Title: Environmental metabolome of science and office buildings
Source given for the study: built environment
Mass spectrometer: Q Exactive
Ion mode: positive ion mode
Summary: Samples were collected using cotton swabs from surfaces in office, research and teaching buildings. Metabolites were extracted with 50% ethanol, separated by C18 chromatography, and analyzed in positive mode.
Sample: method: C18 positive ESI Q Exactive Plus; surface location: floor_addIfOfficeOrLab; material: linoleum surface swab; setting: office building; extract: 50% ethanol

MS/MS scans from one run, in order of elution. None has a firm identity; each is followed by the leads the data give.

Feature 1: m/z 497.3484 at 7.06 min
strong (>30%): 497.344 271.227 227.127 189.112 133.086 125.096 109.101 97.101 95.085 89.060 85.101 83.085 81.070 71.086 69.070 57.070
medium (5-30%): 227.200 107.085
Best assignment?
Small ions: 133.086 C6H13O3+, 109.101 C8H13+, 107.085 C8H11+, 97.101 C7H13+, 95.085 C7H11+, 89.060 C4H9O2+, 85.101 C6H13+, 83.085 C6H11+, 81.070 C6H9+, 71.086 C5H11+, 69.070 C5H9+, 57.070 C4H9+. Possible markers: 133.086 (polyethylene glycol unit), 89.060 (polyethylene glycol unit). Candidate ion formulas, none certain: C28H49O7+, score 0.32. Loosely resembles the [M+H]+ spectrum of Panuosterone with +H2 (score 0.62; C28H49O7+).

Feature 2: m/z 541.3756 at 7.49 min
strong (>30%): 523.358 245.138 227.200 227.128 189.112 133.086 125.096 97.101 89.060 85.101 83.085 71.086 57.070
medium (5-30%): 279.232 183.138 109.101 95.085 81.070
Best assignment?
Small ions: 133.086 C6H13O3+, 109.101 C8H13+, 97.101 C7H13+, 95.085 C7H11+, 89.060 C4H9O2+, 85.101 C6H13+, 83.085 C6H11+, 81.070 C6H9+, 71.086 C5H11+, 57.070 C4H9+. Possible markers: 133.086 (polyethylene glycol unit), 89.060 (polyethylene glycol unit).

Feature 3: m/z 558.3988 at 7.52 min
strong (>30%): 523.363 [C30H51O7+ (H2O + NH3 lost)] 245.138 [C12H21O5+] 227.128 [C12H19O4+] 189.112 [C9H17O4+] 125.096 97.101 [C7H13+] 81.070 [C6H9+]
medium (5-30%): 353.270 [C21H37O4+] 311.294 [C20H39O2+] 279.232 [C18H31O2+] 109.101 [C8H13+] 107.085 [C8H11+] 95.085 [C7H11+] 89.060 83.086 [C6H11+] 69.070 [C5H9+] 67.054 [C5H7+] 57.070 [C4H9+]
What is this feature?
Ion formula probably C30H56NO8+.

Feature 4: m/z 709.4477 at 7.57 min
strong (>30%): 709.447 [C37H66NaO11+ precursor]
medium (5-30%): 521.346 437.213 [C21H34NaO8+] 295.225 [C16H32NaO3+] 227.127 [C12H19O4+] 211.094 [C9H16NaO4+] 189.112 [C9H17O4+] 125.096 109.101 [C8H13+] 107.085 [C8H11+] 97.101 [C7H13+] 95.085 [C7H11+] 83.085 [C6H11+] 81.070 [C6H9+]
weak (<5%): 109.029 [C6H5O2+] 93.070 [C7H9+] 69.070 [C5H9+] 67.054 [C5H7+]
What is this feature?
Ion formula probably C37H66NaO11+.

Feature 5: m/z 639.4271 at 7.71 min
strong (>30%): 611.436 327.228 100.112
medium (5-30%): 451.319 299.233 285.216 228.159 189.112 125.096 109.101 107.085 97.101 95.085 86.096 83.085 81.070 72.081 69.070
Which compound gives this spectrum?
Small ions: 109.101 C8H13+, 107.085 C8H11+, 100.112 C6H14N+, 97.101 C7H13+, 95.085 C7H11+, 86.096 C5H12N+, 83.085 C6H11+, 81.070 C6H9+, 72.081 C4H10N+, 69.070 C5H9+. Possible markers: 86.096 (leucine or isoleucine immonium).

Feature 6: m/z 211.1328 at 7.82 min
strong (>30%): 170.096 149.060 [C9H9O2+ (C3H10O lost)] 105.034 [C7H5O+ (C5H14O2 lost)] 99.044 [C5H7O2+ (C7H12O lost)]
medium (5-30%): 211.131 [C12H19O3+ precursor] 193.122 [C12H17O2+ (H2O lost)] 175.148 175.112 [C12H15O+ (2 H2O lost)] 153.091 [C9H13O2+ (C3H6O lost)] 133.101 [C10H13+ (C2H6O3 lost)] 113.060 [C6H9O2+ (C6H10O lost)] 109.101 [C8H13+ (C4H6O3 lost)] 107.085 [C8H11+ (C4H8O3 lost)] 101.060 [C5H9O2+ (C7H10O lost)] 95.085 [C7H11+ (C5H8O3 lost)] 93.070 [C7H9+ (C5H10O3 lost)] 85.065 [C5H9O+ (C7H10O2 lost)] 81.070 [C6H9+ (C6H10O3 lost)]
Which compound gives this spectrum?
C12H19O3+; most likely C12H18O3 as [M+H]+. No structure assigned. (p = 0.93)

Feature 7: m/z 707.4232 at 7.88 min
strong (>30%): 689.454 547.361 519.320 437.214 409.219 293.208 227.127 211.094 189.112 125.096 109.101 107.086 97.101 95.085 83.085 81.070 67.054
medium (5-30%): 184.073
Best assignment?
Small ions: 109.101 C8H13+, 107.086 C8H11+, 97.101 C7H13+, 95.085 C7H11+, 83.085 C6H11+, 81.070 C6H9+, 67.054 C5H7+.

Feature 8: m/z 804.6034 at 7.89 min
strong (>30%): 133.086 [C6H13O3+] 89.060 [C4H9O2+]
medium (5-30%): 285.279 [C18H37O2+] 177.112 [C8H17O4+] 130.086 117.091 [C6H13O2+] 97.101 [C7H13+] 87.044 [C4H7O2+] 85.101 [C6H13+] 73.065 [C4H9O+] 71.086 [C5H11+] 57.070 [C4H9+]
weak (<5%): 329.305 221.138 [C10H21O5+] 184.073 131.070 [C6H11O3+] 83.086 [C6H11+] 69.070
Identity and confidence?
Tentatively CCCCCCCCCCCCCCOCCOCCOCCOCCOCCOCCOCCOCCOCCOCCOCCOCCOCCO or a related isomer (C40H82O14, [M+NH4]+). Class: Organooxygen compounds. (p = 0.51).
Structure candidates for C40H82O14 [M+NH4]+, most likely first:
  CCCCCCCCCCCCCCOCCOCCOCCOCCOCCOCCOCCOCCOCCOCCOCCOCCOCCO: 0.51
  other: 0.49
